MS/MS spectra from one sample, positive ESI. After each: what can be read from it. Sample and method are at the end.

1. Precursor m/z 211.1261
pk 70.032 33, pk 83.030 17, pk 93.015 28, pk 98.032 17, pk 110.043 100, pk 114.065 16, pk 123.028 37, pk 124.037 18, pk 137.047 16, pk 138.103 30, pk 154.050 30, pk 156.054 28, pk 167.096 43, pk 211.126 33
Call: No formula scored well. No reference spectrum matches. It comes off at 226 s.

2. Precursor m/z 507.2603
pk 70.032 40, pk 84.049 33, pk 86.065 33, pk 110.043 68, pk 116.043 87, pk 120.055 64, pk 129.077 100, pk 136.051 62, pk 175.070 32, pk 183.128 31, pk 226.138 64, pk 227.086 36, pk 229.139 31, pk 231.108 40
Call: No formula scored well. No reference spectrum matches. It comes off at 228 s.

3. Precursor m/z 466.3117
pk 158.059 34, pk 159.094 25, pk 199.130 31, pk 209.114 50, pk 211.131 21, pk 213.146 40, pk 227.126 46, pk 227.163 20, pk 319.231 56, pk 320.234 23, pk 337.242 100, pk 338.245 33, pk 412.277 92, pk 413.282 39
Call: No formula scored well. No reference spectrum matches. It comes off at 231 s.

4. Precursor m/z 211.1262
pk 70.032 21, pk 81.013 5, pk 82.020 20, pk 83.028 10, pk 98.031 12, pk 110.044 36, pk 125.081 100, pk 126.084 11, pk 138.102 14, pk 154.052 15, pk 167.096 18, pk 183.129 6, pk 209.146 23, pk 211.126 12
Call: No formula scored well. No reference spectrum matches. It comes off at 233 s.

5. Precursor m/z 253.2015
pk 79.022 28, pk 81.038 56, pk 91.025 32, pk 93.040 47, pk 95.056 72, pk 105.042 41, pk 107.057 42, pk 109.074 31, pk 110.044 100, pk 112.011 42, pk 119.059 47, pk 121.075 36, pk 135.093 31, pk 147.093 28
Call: Fragments with one fitting formula: 121.075 C7H9N2+. No formula scored well. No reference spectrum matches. It comes off at 234 s.

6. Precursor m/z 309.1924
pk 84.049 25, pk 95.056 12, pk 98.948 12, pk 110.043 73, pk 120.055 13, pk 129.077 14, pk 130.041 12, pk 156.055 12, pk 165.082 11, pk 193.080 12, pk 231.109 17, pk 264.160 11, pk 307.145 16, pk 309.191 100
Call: No formula scored well. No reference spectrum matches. It comes off at 236 s.

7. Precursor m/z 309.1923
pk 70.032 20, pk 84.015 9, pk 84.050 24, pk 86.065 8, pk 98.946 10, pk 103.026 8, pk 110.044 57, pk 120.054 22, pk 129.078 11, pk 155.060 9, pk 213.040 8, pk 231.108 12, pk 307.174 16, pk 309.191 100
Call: No formula scored well. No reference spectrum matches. It comes off at 239 s.

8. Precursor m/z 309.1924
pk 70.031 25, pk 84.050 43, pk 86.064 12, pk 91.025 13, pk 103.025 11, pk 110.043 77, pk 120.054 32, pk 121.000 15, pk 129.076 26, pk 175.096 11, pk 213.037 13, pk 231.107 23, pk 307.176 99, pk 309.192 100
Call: No formula scored well. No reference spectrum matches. It comes off at 240 s.

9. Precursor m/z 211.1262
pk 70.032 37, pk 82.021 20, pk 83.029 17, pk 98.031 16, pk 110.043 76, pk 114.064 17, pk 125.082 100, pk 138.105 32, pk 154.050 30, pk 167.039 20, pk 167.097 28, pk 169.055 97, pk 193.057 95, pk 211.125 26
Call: No formula scored well. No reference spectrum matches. It comes off at 241 s.

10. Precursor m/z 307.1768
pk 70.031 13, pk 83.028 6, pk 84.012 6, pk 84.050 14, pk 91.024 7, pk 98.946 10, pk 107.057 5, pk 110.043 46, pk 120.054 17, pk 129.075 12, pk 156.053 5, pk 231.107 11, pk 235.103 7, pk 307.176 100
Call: No formula scored well. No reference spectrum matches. It comes off at 244 s.

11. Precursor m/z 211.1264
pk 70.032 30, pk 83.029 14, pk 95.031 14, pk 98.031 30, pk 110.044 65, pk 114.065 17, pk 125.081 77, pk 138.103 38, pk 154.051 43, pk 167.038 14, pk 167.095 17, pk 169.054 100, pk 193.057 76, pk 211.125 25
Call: No formula scored well. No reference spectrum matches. It comes off at 244 s.

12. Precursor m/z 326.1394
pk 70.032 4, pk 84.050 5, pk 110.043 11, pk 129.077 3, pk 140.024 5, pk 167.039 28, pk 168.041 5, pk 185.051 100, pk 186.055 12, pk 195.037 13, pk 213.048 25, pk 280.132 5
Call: Tentative composition C19H20NO4+. A better scan would help confirm this. Much of the strong signal is not assigned to this ion. It comes off at 244 s.

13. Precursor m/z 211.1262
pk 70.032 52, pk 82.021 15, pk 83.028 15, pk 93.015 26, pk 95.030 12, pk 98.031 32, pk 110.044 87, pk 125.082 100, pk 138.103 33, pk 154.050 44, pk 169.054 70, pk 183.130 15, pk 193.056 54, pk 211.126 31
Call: No formula scored well. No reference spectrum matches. It comes off at 245 s.

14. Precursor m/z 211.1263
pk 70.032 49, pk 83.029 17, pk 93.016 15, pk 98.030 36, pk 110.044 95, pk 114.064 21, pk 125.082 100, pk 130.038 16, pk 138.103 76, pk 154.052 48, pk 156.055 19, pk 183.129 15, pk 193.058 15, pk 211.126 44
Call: No formula scored well. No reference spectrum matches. It comes off at 248 s.

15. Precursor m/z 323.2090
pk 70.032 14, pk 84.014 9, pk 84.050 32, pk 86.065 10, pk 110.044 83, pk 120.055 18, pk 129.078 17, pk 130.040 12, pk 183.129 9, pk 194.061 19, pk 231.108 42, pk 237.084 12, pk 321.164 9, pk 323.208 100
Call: No formula scored well. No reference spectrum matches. It comes off at 248 s.

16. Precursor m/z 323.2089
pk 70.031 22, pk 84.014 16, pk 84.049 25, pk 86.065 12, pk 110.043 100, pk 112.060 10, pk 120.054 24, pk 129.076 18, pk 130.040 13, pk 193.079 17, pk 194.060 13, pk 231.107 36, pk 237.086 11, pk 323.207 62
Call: No formula scored well. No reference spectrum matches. It comes off at 250 s.

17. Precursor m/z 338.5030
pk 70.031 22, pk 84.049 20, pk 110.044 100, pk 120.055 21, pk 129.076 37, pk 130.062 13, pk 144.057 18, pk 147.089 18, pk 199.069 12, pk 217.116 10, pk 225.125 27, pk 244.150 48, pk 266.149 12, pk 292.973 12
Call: No formula scored well. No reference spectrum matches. It comes off at 251 s.

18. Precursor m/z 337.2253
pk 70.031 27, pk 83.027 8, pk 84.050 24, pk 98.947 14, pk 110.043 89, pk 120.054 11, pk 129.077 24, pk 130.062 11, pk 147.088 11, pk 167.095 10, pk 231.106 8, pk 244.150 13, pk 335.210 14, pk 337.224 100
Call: No formula scored well. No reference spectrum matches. It comes off at 266 s.

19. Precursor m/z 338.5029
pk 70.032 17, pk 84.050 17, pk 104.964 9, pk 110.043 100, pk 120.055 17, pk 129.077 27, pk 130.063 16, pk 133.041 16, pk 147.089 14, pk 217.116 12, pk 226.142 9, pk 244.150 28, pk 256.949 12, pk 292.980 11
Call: No formula scored well. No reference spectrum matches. It comes off at 278 s.

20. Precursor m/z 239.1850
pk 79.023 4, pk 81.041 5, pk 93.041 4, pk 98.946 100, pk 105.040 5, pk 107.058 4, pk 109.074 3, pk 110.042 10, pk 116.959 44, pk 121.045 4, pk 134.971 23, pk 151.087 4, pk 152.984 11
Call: Likely inorganic or metal-containing ion. It comes off at 283 s.

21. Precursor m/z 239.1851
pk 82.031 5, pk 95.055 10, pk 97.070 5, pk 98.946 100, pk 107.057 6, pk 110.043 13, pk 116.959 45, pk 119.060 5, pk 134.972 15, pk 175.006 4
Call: Likely inorganic or metal-containing ion. It comes off at 284 s.

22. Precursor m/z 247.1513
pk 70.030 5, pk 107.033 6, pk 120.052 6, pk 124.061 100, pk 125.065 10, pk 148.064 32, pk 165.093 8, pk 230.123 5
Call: No formula scored well. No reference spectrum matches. It comes off at 376 s.

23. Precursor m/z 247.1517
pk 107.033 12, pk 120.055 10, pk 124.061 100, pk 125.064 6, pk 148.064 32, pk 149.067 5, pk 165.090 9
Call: No formula scored well. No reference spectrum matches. It comes off at 379 s.

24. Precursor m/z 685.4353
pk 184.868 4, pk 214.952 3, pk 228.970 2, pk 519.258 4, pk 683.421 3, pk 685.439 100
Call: Tentative composition C42H63NaO4P+. This ion alone may not settle the call. It comes off at 391 s.

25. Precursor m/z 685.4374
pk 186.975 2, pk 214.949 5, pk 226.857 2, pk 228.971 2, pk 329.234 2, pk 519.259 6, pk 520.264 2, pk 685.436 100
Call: Tentative composition C42H63NaO4P+. This ion alone may not settle the call. It comes off at 392 s.

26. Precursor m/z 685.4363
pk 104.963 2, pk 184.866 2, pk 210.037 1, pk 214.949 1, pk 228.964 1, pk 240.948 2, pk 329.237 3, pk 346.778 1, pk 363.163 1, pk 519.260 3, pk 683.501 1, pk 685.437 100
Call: Tentative composition C42H63NaO4P+. This ion alone may not settle the call. It comes off at 394 s.

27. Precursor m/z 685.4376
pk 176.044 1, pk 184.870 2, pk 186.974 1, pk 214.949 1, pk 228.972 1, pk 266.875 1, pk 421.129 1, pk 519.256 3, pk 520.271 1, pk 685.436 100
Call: Tentative composition C42H63NaO4P+. This ion alone may not settle the call. It comes off at 410 s.

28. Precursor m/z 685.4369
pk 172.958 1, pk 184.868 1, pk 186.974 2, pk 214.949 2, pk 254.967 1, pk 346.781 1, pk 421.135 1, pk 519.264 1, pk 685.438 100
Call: Tentative composition C42H63NaO4P+. This ion alone may not settle the call. It comes off at 412 s.

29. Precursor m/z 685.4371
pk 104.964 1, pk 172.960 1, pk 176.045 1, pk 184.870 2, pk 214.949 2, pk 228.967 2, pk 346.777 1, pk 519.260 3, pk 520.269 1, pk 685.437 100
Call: Tentative composition C42H63NaO4P+. This ion alone may not settle the call. It comes off at 415 s.

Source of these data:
Organism or sample type: Paenibacillus
Mass spectrometer: impact HD
Material: bacterial culture extract
Medium: Nutrient Broth
Time: 48 h
Title: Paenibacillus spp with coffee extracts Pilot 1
